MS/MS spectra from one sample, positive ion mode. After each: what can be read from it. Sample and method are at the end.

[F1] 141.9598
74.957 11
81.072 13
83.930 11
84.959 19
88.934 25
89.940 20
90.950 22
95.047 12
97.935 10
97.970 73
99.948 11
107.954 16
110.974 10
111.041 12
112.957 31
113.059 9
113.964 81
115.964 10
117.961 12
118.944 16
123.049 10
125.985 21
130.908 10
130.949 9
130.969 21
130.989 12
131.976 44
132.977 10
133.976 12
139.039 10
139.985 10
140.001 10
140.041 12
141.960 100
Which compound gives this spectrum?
Likely inorganic or metal-containing ion. A better scan would help confirm this. Estimated probability 0.74. RT = 46 s

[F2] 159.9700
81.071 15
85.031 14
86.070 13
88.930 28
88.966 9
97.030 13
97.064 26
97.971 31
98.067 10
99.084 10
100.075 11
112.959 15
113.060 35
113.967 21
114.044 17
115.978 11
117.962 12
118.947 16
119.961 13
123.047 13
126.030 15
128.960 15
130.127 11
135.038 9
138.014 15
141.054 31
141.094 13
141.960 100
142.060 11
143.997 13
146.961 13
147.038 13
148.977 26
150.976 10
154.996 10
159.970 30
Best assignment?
Tentative composition C4H2NO4S+. The call may need more than this one scan. Much of the strong signal is not assigned to this ion. RT = 47 s

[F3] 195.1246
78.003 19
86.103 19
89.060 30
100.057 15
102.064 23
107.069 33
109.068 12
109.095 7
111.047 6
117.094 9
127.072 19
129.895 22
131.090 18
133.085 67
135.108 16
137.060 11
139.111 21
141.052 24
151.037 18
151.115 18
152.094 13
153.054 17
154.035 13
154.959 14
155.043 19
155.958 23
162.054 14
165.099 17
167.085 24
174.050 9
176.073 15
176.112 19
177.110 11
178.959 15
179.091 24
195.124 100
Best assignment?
Low-mass fragments fit 137.060 C8H9O2+, 89.060 C4H9O2+. Commonly read as 89.060 (polyethylene glycol unit), though other structures fit. RT = 49 s

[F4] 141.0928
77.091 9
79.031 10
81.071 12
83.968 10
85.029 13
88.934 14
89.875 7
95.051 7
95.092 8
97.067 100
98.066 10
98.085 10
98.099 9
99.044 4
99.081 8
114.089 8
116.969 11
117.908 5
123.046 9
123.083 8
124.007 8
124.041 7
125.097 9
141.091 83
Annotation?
Neutral losses: C4H8 to 85.029, C2H4O2 to 81.071. RT = 54 s

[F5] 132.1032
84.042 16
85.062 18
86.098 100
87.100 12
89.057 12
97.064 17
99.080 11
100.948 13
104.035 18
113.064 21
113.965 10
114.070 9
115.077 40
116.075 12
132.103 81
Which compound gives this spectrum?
Neutral losses: NH3 to 115.077, CH2O2 to 86.098. RT = 57 s

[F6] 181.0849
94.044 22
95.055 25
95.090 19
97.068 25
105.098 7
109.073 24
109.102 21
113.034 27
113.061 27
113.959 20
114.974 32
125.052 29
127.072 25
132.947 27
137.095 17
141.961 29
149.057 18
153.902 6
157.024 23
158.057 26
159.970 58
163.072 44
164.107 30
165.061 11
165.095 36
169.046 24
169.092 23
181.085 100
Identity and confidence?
Neutral losses: H2O to 163.072, CH4O to 149.057, CO2 to 137.095. Low-mass fragments fit 113.034 C4H5N2O2+, 109.102 C8H13+. RT = 61 s

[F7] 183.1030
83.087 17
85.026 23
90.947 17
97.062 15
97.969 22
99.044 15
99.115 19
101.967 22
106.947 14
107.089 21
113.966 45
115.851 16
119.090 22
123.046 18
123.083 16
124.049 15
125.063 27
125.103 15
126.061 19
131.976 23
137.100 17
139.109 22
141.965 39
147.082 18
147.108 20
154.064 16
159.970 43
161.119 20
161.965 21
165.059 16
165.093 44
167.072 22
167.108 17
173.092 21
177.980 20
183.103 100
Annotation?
Neutral losses: 2 H2O to 147.082. Low-mass fragments fit 99.044 C5H7O2+. RT = 62 s

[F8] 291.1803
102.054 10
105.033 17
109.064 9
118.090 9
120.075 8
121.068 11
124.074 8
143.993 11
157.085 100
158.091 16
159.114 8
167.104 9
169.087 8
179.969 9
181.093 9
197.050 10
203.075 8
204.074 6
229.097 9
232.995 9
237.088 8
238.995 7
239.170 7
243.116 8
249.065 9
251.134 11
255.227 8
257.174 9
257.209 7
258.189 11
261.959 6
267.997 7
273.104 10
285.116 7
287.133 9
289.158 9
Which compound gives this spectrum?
Tentative composition C14H27O6+. Estimated probability 0.54. RT = 65 s.
Peak assignments: m/z 157.085 C8H13O3+; m/z 109.064 C7H9O+; m/z 105.033 C7H5O+

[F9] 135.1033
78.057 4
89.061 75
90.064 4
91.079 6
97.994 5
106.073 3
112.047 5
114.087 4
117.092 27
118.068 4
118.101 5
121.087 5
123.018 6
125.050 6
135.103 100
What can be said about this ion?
Neutral losses: H2O to 117.092, C2H6O to 89.061. RT = 66 s

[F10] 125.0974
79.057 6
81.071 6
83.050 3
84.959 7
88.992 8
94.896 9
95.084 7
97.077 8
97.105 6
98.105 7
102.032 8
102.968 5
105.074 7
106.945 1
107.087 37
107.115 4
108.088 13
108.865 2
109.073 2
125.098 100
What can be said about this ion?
Neutral losses: H2O to 107.087. Low-mass fragments fit 83.050 C5H7O+, 81.071 C6H9+. RT = 69 s

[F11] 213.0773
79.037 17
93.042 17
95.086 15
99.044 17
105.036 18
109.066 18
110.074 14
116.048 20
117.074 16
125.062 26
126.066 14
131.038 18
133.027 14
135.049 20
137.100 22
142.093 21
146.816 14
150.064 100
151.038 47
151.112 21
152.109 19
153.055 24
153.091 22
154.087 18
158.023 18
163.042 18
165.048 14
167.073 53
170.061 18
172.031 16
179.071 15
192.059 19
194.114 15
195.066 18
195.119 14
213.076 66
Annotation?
Tentative composition C10H13O5+. A better scan would help confirm this. Much of the strong signal is not assigned to this ion. RT = 69 s

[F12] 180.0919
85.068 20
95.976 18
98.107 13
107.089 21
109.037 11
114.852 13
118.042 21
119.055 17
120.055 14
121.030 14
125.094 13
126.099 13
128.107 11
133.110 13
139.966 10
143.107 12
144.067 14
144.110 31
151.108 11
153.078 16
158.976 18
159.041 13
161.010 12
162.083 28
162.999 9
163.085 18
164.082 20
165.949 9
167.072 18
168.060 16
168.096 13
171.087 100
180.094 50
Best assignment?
Unassigned. RT = 70 s

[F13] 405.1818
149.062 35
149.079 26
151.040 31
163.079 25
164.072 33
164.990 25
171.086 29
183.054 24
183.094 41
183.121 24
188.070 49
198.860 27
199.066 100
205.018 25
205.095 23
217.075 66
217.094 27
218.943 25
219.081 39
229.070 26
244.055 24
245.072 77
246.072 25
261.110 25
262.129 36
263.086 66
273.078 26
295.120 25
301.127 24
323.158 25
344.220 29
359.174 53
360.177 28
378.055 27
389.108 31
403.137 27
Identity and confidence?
Neutral losses: CH2O2 to 359.174. Low-mass fragments fit 171.086 C6H11N4O2+. Candidate ion formulas, none certain: C21H26FN2O5+, score 0.26. RT = 72 s

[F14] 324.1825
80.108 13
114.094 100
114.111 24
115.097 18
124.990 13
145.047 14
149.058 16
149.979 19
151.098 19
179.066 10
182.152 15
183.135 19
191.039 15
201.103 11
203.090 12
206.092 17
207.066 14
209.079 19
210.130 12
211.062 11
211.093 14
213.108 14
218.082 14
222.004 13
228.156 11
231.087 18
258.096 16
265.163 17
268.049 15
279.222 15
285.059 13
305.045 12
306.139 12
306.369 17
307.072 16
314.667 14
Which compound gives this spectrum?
Tentative composition C17H26NO5+. A better scan would help confirm this. Much of the strong signal is not assigned to this ion. RT = 75 s

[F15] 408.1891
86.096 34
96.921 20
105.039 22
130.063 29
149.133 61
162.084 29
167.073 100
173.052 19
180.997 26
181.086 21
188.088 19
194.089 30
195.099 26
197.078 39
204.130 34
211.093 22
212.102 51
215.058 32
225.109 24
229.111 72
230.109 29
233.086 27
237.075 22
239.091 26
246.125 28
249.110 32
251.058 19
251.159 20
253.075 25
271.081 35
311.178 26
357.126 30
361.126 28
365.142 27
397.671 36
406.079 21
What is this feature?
Low-mass fragments fit 149.133 C11H17+, 86.096 C5H12N+. Commonly read as 86.096 (leucine or isoleucine immonium), though other structures fit. RT = 80 s

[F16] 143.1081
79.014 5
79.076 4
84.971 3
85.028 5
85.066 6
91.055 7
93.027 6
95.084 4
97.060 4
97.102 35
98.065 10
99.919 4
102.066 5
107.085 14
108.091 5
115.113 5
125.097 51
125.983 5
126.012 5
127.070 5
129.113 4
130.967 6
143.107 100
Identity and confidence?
Neutral losses: H2O to 125.097, CH2O2 to 97.102. RT = 80 s

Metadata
Organism: Homo sapiens
Acquired on: maXis
Preparation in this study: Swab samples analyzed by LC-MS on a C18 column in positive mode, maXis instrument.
This injection: material: skin swab, hand; method: C18 column, positive mode, maXis
Data set: Surferbiome London
